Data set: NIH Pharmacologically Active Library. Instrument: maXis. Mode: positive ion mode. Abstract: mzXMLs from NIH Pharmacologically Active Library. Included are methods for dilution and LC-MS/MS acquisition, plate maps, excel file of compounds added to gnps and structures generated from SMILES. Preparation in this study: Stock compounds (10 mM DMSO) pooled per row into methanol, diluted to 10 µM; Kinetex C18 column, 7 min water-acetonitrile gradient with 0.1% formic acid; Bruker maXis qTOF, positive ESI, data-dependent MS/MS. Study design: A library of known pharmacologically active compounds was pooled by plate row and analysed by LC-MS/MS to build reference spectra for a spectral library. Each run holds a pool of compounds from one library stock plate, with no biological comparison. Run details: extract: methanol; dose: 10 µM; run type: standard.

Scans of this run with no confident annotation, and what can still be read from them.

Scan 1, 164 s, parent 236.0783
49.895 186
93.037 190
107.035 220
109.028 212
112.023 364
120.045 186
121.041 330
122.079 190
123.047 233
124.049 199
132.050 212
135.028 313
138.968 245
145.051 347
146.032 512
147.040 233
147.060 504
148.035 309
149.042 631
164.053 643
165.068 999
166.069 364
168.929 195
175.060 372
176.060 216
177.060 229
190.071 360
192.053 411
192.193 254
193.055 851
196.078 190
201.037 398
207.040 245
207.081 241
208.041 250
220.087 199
Mass differences fit CH2O2 to 190.071, C5H7NO3 to 107.035. Main product ions: 190.071 C8H8N5O+, 175.060 C8H7N4O+, 145.051 C7H5N4+, 121.041 C6H5N2O+. Best ion formula, uncertain: C9H10N5O3+. Much of the strong signal is not assigned to this ion.

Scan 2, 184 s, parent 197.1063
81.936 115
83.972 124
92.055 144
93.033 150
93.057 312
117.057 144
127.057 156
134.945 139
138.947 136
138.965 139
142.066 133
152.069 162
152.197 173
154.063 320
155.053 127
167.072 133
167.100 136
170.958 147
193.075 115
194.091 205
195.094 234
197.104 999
Best ion formula, uncertain: C13H13N2+. This scan alone may not settle the call. Much of the strong signal is not assigned to this ion.

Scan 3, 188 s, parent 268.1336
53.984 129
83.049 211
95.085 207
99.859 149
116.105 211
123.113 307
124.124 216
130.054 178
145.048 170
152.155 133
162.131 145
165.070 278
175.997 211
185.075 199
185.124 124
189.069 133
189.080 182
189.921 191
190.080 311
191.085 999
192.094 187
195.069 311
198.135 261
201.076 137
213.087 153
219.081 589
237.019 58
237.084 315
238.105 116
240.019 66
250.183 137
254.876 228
Assigned ions: 219.081 C16H11O+, 191.085 C15H11+. The ion is C17H18NO2+.

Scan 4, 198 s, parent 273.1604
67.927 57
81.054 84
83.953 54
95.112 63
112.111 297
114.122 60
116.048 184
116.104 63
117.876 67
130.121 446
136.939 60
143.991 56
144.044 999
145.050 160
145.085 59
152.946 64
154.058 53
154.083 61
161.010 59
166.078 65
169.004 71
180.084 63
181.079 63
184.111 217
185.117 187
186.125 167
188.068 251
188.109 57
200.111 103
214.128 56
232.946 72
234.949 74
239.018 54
Main product ions: 188.068 C11H10NO2+, 184.111 C13H14N+, 144.044 C9H6NO+, 130.121 C7H16NO+, 116.048 C8H6N+, 112.111 C7H14N+. [M+H]+ of C16H20N2O2, probably 2-piperidin-1-ylethyl 1H-indole-3-carboxylate, O=C(OCCN1CCCCC1)c1c[nH]c2ccccc12.
Ranked candidates for C16H20N2O2 [M+H]+: 2-piperidin-1-ylethyl 1H-indole-3-carboxylate, O=C(OCCN1CCCCC1)c1c[nH]c2ccccc12 (0.83) | none of these (0.17)

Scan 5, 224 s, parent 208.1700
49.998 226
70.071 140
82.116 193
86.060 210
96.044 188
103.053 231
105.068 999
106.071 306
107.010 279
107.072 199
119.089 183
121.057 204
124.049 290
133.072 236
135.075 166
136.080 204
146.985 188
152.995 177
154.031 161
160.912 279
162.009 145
The ion is C13H22NO+. This scan alone may not settle the call. Much of the strong signal is not assigned to this ion.

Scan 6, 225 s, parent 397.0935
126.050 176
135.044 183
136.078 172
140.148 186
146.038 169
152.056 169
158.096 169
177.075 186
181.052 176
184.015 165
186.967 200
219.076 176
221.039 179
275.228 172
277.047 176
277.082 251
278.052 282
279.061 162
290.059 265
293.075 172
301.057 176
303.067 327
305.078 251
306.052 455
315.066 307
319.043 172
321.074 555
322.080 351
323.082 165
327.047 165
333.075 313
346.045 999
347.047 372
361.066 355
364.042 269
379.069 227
Mass differences fit CH2O2 + H2O to 333.075, C6H6 to 319.043. Fragments: 361.066 C21H13O6+, 321.074 C19H13O5+. Best ion formula, uncertain: C21H17O8+.
Ranked candidates: Adriamycinone, COc1cccc2c1C(=O)c1c(O)c3c(c(O)c1C2=O)CC(O)(C(=O)CO)CC3O as [M+H-H2O]+ (0.30) | COc1cccc2c1C(=O)c1c(O)c3c(c(O)c1C2=O)C=C(C(=O)CO)CC3O as [M+H]+ (0.05) | COc1cccc2c1C(=O)c1c(O)c3c(c(O)c1C2=O)CC(O)(C(=O)CO)C=C3 as [M+H]+ (in silico) (0.03) | none of these (0.62)

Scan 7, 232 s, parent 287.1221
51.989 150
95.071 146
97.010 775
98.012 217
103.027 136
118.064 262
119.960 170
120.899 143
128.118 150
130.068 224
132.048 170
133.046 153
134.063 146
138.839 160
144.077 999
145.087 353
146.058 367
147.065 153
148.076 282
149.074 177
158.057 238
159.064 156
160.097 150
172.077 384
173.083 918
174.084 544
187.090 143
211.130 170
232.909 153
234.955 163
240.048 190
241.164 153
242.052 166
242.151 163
Assigned ions: 149.074 C5H13N2OS+, 148.076 C9H10NO+, 132.048 C5H10NOS+, 130.068 C6H12NS+, 118.064 C8H8N+, 97.010 C5H5S+. [M+H]+ of C16H18N2OS, probably 1-[5-(thiophen-2-ylmethoxy)-1H-indol-3-yl]propan-2-amine, CC(N)Cc1c[nH]c2ccc(OCc3cccs3)cc12.

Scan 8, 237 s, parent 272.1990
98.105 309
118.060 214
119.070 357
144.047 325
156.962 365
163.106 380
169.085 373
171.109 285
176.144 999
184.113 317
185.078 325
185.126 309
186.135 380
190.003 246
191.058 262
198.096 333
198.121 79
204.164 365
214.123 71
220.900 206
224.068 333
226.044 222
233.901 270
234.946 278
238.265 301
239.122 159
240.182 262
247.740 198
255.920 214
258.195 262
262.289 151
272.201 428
Best ion formula, uncertain: C18H26NO+. This scan alone may not settle the call. Much of the strong signal is not assigned to this ion.

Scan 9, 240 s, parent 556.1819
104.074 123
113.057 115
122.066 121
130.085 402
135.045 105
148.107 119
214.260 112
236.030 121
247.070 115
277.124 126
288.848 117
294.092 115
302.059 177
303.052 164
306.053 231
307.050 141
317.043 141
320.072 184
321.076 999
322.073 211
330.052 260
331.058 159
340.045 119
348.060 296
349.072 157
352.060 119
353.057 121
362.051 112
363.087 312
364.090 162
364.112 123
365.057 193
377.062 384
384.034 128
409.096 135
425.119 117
Ion C28H30NO11+, likely [M+H]+ of C28H29NO11; structure open.
Ranked candidates for C28H29NO11 [M+H]+: Baumycin C1, COc1cccc2c1C(=O)c1c(O)c3c(c(O)c1C2=O)CC(O)(C(C)=O)CC3OC1CC(NC=O)C(O)C(C)O1 (0.38) | COc1cccc2c1C(=O)c1c(O)c3c(c(O)c1C2=O)CC1(CC3OC2CC(N)C(O)C(C)O2)OCC(O)C1=O (0.04) | none of these (0.58)

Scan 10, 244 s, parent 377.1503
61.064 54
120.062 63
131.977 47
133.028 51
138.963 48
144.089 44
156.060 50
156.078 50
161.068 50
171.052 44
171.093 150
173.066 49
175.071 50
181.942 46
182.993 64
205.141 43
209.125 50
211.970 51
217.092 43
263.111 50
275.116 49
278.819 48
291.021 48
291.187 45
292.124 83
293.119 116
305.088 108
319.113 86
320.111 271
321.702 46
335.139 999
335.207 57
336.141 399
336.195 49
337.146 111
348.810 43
Mass differences fit C2H2O to 335.139. Fragment formulas: 335.139 C20H19N2O3+, 305.088 C18H13N2O3+, 171.093 C11H11N2+, 61.064 C3H9O+. [M+H]+ of C22H20N2O4, probably CCc1cc2c(=O)c(-c3nc4ccccc4n3C)c(C)oc2cc1OC(C)=O. Class: Benzopyrans.
Ranked candidates for C22H20N2O4 [M+H]+: CCc1cc2c(=O)c(-c3nc4ccccc4n3C)c(C)oc2cc1OC(C)=O (0.83) | none of these (0.17)

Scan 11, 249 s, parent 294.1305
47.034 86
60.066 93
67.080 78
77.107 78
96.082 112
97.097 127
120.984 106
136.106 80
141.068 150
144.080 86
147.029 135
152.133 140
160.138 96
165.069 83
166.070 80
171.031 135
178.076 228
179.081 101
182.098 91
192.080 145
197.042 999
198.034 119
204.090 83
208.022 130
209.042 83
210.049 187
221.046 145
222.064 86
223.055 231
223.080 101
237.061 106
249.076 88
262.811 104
Main product ions: 223.055 C15H11S+, 197.042 C13H9S+, 192.080 C14H10N+, 144.080 C10H10N+, 141.068 C11H9+, 96.082 C6H10N+. Tentatively pimethixene, CN1CCC(=C2c3ccccc3Sc3ccccc32)CC1 (C19H19NS, [M+H]+).
Ranked candidates for C19H19NS [M+H]+: pimethixene, CN1CCC(=C2c3ccccc3Sc3ccccc32)CC1 (0.61) | 1-methyl-3-(thioxanthen-9-ylidenemethyl)pyrrolidine, CN1CCC(C=C2c3ccccc3Sc3ccccc32)C1 (0.03) | none of these (0.36)

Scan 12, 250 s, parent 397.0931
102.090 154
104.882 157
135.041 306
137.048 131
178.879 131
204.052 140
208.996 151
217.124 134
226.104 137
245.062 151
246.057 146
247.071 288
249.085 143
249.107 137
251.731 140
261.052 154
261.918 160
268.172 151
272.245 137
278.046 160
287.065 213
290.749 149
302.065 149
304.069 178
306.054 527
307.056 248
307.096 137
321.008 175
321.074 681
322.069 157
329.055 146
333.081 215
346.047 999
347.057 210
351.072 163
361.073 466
Mass differences fit 2 H2O to 361.073. Peaks explained: 361.073 C21H13O6+, 347.057 C20H11O6+, 321.074 C19H13O5+. Best ion formula, uncertain: C21H17O8+. Much of the strong signal is not assigned to this ion.

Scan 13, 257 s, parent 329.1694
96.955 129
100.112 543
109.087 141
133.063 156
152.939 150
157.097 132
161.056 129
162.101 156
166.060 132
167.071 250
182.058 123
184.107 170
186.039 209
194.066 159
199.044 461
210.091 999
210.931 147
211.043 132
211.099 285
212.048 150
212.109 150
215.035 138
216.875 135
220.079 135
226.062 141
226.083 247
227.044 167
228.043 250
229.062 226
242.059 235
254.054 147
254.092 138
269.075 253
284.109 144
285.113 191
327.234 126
Mass differences fit C2H7N to 284.109. Fragment formulas: 210.091 C14H12NO+, 186.039 C11H8NS+, 133.063 C9H9O+, 100.112 C6H14N+. Tentatively Levomepromazine, COc1ccc2c(c1)N(CC(C)CN(C)C)c1ccccc1S2 (C19H24N2OS, [M+H]+).

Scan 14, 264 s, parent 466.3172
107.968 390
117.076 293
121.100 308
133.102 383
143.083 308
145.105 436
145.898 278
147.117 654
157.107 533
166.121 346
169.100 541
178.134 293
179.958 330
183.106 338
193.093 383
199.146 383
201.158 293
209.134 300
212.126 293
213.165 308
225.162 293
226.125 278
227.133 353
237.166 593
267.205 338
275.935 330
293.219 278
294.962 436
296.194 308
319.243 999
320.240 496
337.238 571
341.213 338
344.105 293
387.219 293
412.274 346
Fragments: 337.238 C20H33O4+, 319.243 C24H31+, 237.166 C18H21+, 147.117 C11H15+. Best ion formula, uncertain: C26H44NO6+.

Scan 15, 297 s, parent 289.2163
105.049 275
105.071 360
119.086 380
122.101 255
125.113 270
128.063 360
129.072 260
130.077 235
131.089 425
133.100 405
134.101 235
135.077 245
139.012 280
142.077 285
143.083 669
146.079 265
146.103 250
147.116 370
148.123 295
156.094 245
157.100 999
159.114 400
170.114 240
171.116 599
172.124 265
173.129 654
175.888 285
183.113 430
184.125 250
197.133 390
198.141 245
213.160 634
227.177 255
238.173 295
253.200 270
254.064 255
Main product ions: 157.100 C12H13+, 143.083 C11H11+. The ion is C19H29O2+. Much of the strong signal is not assigned to this ion.
